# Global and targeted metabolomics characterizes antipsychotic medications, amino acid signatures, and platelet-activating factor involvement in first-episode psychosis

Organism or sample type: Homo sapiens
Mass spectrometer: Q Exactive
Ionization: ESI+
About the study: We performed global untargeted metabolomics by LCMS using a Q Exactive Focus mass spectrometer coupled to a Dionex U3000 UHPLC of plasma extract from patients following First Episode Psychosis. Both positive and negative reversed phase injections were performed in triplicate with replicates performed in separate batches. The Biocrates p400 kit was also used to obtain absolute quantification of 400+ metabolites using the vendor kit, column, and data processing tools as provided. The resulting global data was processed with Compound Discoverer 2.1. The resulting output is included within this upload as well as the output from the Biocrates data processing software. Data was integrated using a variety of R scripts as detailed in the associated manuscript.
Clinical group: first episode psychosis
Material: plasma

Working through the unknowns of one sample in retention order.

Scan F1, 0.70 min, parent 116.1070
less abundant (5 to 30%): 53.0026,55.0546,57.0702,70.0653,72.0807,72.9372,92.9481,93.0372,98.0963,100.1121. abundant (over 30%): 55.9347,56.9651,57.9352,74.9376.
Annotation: Composition C6H14NO+; not identified further. Much of the strong signal is not assigned to this ion.

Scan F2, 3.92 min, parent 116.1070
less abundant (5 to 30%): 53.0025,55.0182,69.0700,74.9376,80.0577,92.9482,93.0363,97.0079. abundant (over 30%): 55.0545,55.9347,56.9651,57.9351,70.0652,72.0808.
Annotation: Composition C6H14NO+; not identified further.

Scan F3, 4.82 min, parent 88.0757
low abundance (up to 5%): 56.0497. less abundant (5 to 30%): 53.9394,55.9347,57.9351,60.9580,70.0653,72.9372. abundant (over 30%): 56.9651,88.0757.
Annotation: Ion C4H10NO+, likely [M+H]+ of C4H9NO; structure open. Much of the strong signal is not assigned to this ion.

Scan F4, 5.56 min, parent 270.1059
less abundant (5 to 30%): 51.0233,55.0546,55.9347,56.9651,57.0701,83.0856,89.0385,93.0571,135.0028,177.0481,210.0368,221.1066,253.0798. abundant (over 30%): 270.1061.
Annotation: Ion formula probably C15H16N3S+. A better scan would help confirm this.
Assigned peaks: 51.0233 = C4H3+ | 55.0546 = C4H7+ | 57.0701 = C4H9+ | 83.0856 = C6H11+ | 89.0385 = C7H5+ | 93.0571 = C6H7N+• | 177.0481 = C9H9N2S+ loss of C6H7N | 210.0368 = C13H8NS+ loss of C2H8N2 | 221.1066 = C15H13N2+ loss of H3NS | 253.0798 = C15H13N2S+ loss of NH3 | 270.1061 = C15H16N3S+ precursor

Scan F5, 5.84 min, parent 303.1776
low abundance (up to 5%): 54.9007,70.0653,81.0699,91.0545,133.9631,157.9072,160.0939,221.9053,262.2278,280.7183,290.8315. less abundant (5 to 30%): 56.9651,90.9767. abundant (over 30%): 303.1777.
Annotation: Low-mass fragments fit 91.0545 C7H7+, 81.0699 C6H9+, 70.0653 C4H8N+. No formula scored well. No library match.

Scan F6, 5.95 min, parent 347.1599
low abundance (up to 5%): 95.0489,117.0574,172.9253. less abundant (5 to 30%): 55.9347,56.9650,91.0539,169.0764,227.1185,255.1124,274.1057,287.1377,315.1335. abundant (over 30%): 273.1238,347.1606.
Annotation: Ion formula probably C18H23N2O5+. This spectrum alone may not be enough to confirm it.
Assigned peaks: 91.0539 = C7H7+ | 95.0489 = C6H7O+ | 169.0764 = C11H9N2+ | 227.1185 = C14H15N2O+ | 255.1124 = C15H15N2O2+ loss of C3H8O3 | 273.1238 = C15H17N2O3+ loss of C3H6O2 | 287.1377 = C16H19N2O3+ loss of C2H4O2 | 315.1335 = C17H19N2O4+ loss of CH4O | 347.1606 = C18H23N2O5+ precursor

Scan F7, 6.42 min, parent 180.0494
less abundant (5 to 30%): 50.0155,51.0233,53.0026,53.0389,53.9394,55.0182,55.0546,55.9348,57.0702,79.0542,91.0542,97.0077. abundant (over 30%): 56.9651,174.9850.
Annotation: Low-mass fragments fit 91.0542 C7H7+, 79.0542 C6H7+, 55.0546 C4H7+, 55.0182 C3H3O+, 53.0389 C4H5+, 51.0233 C4H3+. No formula scored well. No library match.

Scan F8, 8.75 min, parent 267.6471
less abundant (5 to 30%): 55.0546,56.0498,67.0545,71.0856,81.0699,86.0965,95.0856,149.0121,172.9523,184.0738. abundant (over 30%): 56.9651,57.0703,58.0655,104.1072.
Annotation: Low-mass fragments fit 67.0545 C5H7+, 58.0655 C3H8N+, 57.0703 C4H9+, 56.0498 C3H6N+, 55.0546 C4H7+. No formula scored well. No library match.

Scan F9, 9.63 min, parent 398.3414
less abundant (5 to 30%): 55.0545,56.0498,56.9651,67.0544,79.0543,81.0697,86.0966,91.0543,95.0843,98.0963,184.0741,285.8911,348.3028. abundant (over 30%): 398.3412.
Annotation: Low-mass fragments fit 98.0963 C6H12N+, 91.0543 C7H7+, 86.0966 C5H12N+, 81.0697 C6H9+, 79.0543 C6H7+, 67.0544 C5H7+, 56.0498 C3H6N+, 55.0545 C4H7+. No formula scored well. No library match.

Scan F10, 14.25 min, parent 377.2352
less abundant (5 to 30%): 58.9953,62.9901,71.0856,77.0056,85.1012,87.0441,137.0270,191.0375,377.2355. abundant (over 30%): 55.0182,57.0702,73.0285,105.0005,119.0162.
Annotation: Ion C19H37O5S+, likely [M+H]+ of C19H36O5S; structure open. Likely class: Carboxylic acids and derivatives.
Assigned peaks: 55.0182 = C3H3O+ | 57.0702 = C4H9+ | 58.9953 = C2H3S+ | 62.9901 = CH3OS+ | 71.0856 = C5H11+ | 73.0285 = C3H5O2+ | 77.0056 = C2H5OS+ | 85.1012 = C6H13+ | 87.0441 = C4H7O2+ | 105.0005 = C3H5O2S+ | 119.0162 = C4H7O2S+ | 137.0270 = C4H9O3S+ | 191.0375 = C7H11O4S+ | 377.2355 = C19H37O5S+ precursor

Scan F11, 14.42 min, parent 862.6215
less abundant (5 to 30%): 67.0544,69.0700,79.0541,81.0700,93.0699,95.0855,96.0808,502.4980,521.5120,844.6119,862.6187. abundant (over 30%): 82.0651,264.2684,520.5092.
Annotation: A weak lead: Hex2Cer 34:1;O2, C46H87NO13, [M+H]+.
Assigned peaks: 67.0544 = C5H7+ | 69.0700 = C5H9+ | 79.0541 = C6H7+ | 81.0700 = C6H9+ | 82.0651 = C5H8N+ | 93.0699 = C7H9+ | 95.0855 = C7H11+ | 96.0808 = C6H10N+ | 264.2684 = C18H34N+ | 502.4980 = C34H64NO+ | 520.5092 = C34H66NO2+ | 844.6119 = C46H86NO12+ loss of H2O | 862.6187 = C46H88NO13+ precursor
